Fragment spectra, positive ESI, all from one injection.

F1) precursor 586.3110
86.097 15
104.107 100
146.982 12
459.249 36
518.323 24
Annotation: Fragments with one fitting formula: 104.107 C5H14NO+, 86.097 C5H12N+. Possible markers: 104.107 (choline). Formula: undetermined. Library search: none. Observed at 5.5 min.

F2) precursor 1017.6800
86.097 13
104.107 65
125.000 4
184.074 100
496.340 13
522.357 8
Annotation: Fragments with one fitting formula: 104.107 C5H14NO+, 86.097 C5H12N+. Possible markers: 104.107 (choline). Formula: undetermined. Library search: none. Observed at 5.5 min.

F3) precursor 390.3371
57.070 16 C4H9+
67.055 14 C5H7+
71.086 16 C5H11+
79.055 14 C6H7+
81.070 16 C6H9+
91.054 21 C7H7+
93.070 12 C7H9+
95.086 11 C7H11+
99.044 30 C5H7O2+
119.086 20 C9H11+
133.101 12 C10H13+
149.024 100
167.034 10
390.338 69 C25H44NO2+ (precursor)
Annotation: Ion formula probably C25H44NO2+. Observed at 5.5 min.

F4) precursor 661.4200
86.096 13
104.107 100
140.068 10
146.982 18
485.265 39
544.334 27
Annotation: Fragments with one fitting formula: 104.107 C5H14NO+, 86.096 C5H12N+. Possible markers: 104.107 (choline). Formula: undetermined. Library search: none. Observed at 5.6 min.

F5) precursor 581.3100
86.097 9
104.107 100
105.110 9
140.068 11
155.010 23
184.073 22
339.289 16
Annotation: Fragments with one fitting formula: 104.107 C5H14NO+, 86.097 C5H12N+. Possible markers: 104.107 (choline). Formula: undetermined. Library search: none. Observed at 5.6 min.

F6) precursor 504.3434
86.097 25 C5H12N+
104.107 100 C5H14NO+
120.966 10
164.009 5 C2H8NNaO4P+
341.306 13 C21H41O3+
445.270 67 C21H43NaO6P+
461.265 5
504.344 23 C24H52NNaO6P+ (precursor)
Annotation: A weak lead: LPC O-16:0, C24H52NO6P, [M+Na]+. Observed at 5.6 min.

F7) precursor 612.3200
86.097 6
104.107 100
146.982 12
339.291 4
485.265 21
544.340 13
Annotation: Fragments with one fitting formula: 104.107 C5H14NO+, 86.097 C5H12N+. Possible markers: 104.107 (choline). Formula: undetermined. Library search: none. Observed at 5.6 min.

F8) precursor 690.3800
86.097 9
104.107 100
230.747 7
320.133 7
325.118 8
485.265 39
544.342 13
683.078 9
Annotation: Fragments with one fitting formula: 104.107 C5H14NO+, 86.097 C5H12N+. Possible markers: 104.107 (choline). Formula: undetermined. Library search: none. Observed at 5.7 min.

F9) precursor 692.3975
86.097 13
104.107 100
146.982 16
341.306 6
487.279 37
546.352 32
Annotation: Fragments with one fitting formula: 104.107 C5H14NO+, 86.097 C5H12N+. Possible markers: 104.107 (choline). Formula: undetermined. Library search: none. Observed at 5.9 min.

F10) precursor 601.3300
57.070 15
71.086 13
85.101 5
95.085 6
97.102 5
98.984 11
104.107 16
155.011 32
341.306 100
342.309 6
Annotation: Fragments with one fitting formula: 104.107 C5H14NO+, 95.085 C7H11+, 85.101 C6H13+, 71.086 C5H11+, 57.070 C4H9+. Possible markers: 104.107 (choline). Formula: undetermined. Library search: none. Observed at 5.9 min.

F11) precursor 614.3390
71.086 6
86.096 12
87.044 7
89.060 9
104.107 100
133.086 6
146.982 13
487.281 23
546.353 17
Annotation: Fragments with one fitting formula: 133.086 C6H13O3+, 104.107 C5H14NO+, 89.060 C4H9O2+, 87.044 C4H7O2+, 86.096 C5H12N+, 71.086 C5H11+. Possible markers: 104.107 (choline). Formula: undetermined. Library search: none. Observed at 5.9 min.

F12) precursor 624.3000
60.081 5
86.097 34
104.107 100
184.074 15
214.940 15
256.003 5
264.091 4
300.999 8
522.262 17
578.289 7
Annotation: Fragments with one fitting formula: 104.107 C5H14NO+, 86.097 C5H12N+, 60.081 C3H10N+. Possible markers: 104.107 (choline). Formula: undetermined. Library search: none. Observed at 5.9 min.

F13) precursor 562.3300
86.097 15 C5H12N+
104.107 100 C5H14NO+
503.252 12 C23H45KO7P+
Annotation: A weak lead: LPC 18:0, C26H54NO7P, [M+K]+. Observed at 5.9 min.

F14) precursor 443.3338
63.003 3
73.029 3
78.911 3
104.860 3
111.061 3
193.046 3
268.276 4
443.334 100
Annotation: Ion formula C23H48NaO6+; adduct and structure open. This ion alone may not settle the call. Observed at 6.0 min.

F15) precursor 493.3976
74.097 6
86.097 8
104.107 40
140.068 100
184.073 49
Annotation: Fragments with one fitting formula: 104.107 C5H14NO+, 86.097 C5H12N+, 74.097 C4H12N+. Possible markers: 104.107 (choline). Candidate ion formulas, none certain: C27H54N2NaO4+ (score 0.09, explains 80%). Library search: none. Observed at 6.0 min.

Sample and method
Species: Homo sapiens
Instrument: Q Exactive
Preparation in this study: DDA LC-MS/MS on Q Exactive; plasma (NIST SRM 1950) alone or spiked with PEG or swab extract.
Treatment: unspiked
Material: plasma (NIST SRM 1950)
Method: DDA, Q Exactive
Dataset: KendrickMassFilter EvaluationDataset PUBLIC
